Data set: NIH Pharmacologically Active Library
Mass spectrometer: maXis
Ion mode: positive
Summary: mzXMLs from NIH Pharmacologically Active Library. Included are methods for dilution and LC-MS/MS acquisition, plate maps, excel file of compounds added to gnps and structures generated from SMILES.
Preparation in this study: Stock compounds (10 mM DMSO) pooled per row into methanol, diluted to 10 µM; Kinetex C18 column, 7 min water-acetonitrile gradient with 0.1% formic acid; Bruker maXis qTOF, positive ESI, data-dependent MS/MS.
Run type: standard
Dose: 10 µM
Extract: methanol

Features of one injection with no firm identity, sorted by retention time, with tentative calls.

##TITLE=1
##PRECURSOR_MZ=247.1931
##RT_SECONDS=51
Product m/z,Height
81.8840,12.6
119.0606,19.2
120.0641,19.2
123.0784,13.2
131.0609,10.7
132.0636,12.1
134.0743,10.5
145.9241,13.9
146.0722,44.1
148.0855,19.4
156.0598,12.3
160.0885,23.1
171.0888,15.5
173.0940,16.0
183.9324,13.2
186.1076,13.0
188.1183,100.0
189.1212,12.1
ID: [M+H]+ of C14H22N4; best candidate, uncertain: Quinelorane, CCCN1CCCC2Cc3nc(N)ncc3CC21. Likely class: Diazines.
Structure candidates for C14H22N4 [M+H]+, most likely first: Quinelorane, CCCN1CCCC2Cc3nc(N)ncc3CC21, p=0.58; CCCN1CCCC2Cc3cnc(N)nc3CC21, p=0.06; other, p=0.36
Fragment ions: 188.1183 C11H14N3+ (loss of C3H9N); 148.0855 C8H10N3+ (loss of C6H13N); 146.0722 C8H8N3+; 131.0609 C8H7N2+; 119.0606 C7H7N2+

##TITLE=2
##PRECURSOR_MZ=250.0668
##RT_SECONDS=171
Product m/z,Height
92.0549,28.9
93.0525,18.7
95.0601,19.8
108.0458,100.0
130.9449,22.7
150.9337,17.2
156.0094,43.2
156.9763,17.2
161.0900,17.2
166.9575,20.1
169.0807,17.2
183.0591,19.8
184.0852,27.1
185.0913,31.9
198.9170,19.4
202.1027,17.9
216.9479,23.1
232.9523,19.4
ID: [M+H]+ of C11H11N3O2S; best candidate, uncertain: Sulfapyridine, Nc1ccc(S(=O)(=O)Nc2ccccn2)cc1. Some main peaks are unassigned, so the spectrum may be mixed.

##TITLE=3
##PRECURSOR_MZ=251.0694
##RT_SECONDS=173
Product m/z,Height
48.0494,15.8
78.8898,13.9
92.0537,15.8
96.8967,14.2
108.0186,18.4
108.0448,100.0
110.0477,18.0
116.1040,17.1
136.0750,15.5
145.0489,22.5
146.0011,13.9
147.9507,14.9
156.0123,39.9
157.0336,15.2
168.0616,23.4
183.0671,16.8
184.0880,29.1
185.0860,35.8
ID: [M+H]+ of C11H11N3O2S; probably Sulfapyridine, Nc1ccc(S(=O)(=O)Nc2ccccn2)cc1 or a near isomer. The selected precursor is its M+1 isotope peak.
